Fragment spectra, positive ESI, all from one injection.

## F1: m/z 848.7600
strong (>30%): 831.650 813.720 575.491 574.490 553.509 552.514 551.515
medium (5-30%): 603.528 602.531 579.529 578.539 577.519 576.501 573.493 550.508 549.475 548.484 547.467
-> The ion is C53H100NO6+. The selected precursor is its M+2 isotope peak. tR 27.3 min.

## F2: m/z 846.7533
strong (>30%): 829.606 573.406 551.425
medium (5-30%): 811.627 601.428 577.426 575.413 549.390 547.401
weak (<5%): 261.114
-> Tentative composition C53H100NO6+. Much of the strong signal is not assigned to this ion. tR 27.4 min.

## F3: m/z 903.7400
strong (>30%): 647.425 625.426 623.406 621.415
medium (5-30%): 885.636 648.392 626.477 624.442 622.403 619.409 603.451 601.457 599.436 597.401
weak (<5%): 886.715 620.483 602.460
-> The ion is C57H100NaO6+. This scan alone may not settle the call. tR 27.4 min.

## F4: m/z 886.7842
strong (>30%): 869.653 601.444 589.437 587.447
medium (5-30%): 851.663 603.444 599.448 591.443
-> Tentative composition C56H104NO6+. This scan alone may not settle the call. Much of the strong signal is not assigned to this ion. tR 27.4 min.

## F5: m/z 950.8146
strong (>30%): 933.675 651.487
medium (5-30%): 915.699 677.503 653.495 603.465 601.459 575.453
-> Tentative composition C61H108NO6+. This scan alone may not settle the call. Much of the strong signal is not assigned to this ion. tR 27.4 min.

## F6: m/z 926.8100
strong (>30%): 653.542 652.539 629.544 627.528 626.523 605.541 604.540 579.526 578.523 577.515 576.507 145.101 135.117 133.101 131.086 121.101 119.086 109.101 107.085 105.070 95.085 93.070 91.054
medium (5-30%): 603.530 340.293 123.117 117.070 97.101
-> Tentative composition C59H106NO6+. The selected precursor is its M+2 isotope peak. tR 27.4 min.

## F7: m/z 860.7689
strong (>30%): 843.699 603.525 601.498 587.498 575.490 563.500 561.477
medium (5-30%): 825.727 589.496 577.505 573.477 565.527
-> The ion is C54H102NO6+. tR 27.5 min.

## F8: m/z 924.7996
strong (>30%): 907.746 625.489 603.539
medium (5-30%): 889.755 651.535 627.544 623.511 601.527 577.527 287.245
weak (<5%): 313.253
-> The ion is C59H106NO6+. tR 27.5 min.

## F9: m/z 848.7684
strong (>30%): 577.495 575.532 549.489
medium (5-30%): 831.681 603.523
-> Tentative composition C53H102NO6+. Likely class: Glycerolipids. Estimated probability 0.86. tR 27.5 min.
Peaks: 603.523 C38H69NO4+•; 549.489 C35H65O4+

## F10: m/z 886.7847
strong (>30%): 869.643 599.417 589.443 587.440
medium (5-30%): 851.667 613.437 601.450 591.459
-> The ion is C56H104NO6+. This scan alone may not settle the call. Much of the strong signal is not assigned to this ion. tR 27.5 min.

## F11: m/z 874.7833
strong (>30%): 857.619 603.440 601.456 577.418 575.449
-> Tentative composition C55H104NO6+. This scan alone may not settle the call. Much of the strong signal is not assigned to this ion. tR 27.6 min.

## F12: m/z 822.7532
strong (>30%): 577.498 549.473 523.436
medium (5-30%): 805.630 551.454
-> Tentative composition C51H100NO6+. This scan alone may not settle the call. tR 27.6 min.

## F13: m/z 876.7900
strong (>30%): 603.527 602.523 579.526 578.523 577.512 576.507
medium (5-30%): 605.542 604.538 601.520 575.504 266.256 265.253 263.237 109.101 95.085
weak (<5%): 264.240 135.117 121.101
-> Tentative composition C55H104NO6+. The selected precursor is its M+2 isotope peak. tR 27.6 min.

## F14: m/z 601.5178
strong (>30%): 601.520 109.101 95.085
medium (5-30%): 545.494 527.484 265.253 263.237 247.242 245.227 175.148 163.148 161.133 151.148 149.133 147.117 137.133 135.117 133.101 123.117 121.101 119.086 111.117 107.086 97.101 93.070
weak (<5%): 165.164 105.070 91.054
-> Tentative composition C39H69O4+. Estimated probability 0.85. tR 27.6 min.
Peaks: 601.520 C39H69O4+ precursor; 545.494 C36H65O3+ (C3H4O lost); 527.484 C36H63O2+ (C3H6O2 lost); 265.253 C18H33O+; 263.237 C18H31O+; 247.242 C18H31+; 245.227 C18H29+; 175.148 C13H19+; 165.164 C12H21+; 163.148 C12H19+; 161.133 C12H17+; 151.148 C11H19+; 149.133 C11H17+; 147.117 C11H15+; 137.133 C10H17+; 135.117 C10H15+; 133.101 C10H13+; 123.117 C9H15+; 121.101 C9H13+; 119.086 C9H11+; 111.117 C8H15+; 109.101 C8H13+; 107.086 C8H11+; 105.070 C8H9+; 97.101 C7H13+; 95.085 C7H11+; 93.070 C7H9+; 91.054 C7H7+

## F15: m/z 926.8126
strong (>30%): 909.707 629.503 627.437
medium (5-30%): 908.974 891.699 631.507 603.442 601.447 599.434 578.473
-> The ion is C59H108NO6+. This scan alone may not settle the call. Much of the strong signal is not assigned to this ion. tR 27.7 min.

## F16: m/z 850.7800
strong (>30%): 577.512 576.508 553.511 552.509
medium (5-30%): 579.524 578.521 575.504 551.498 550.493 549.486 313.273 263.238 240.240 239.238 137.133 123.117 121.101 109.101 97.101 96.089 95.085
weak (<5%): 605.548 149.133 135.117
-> By mass alone: 137.133 C10H17+, 123.117 C9H15+, 121.101 C9H13+, 109.101 C8H13+, 97.101 C7H13+, 95.085 C7H11+. tR 27.7 min.

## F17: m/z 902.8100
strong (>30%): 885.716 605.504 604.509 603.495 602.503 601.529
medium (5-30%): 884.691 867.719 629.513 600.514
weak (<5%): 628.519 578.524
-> Tentative composition C57H106NO6+. The selected precursor is its M+2 isotope peak. tR 27.7 min.

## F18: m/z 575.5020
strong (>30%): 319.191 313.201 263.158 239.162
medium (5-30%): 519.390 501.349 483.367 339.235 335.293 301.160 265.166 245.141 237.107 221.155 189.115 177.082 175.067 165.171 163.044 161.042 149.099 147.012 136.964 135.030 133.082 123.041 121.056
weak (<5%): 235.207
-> The ion is C37H67O4+. This scan alone may not settle the call. Much of the strong signal is not assigned to this ion. tR 27.8 min.

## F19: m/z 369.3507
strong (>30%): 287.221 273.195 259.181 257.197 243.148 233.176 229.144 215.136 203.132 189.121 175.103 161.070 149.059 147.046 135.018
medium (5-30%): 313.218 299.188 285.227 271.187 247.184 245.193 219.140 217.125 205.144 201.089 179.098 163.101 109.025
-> The ion is C27H45+. This scan alone may not settle the call. Much of the strong signal is not assigned to this ion. tR 27.8 min.

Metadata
Sample origin: Homo sapiens
MS platform: LTQ Velos ETD
This injection: material: blood plasma; method: LC-MS/MS lipidomics positive mode; clinical group: undiagnosed disease network participant (proband or relative)
Study: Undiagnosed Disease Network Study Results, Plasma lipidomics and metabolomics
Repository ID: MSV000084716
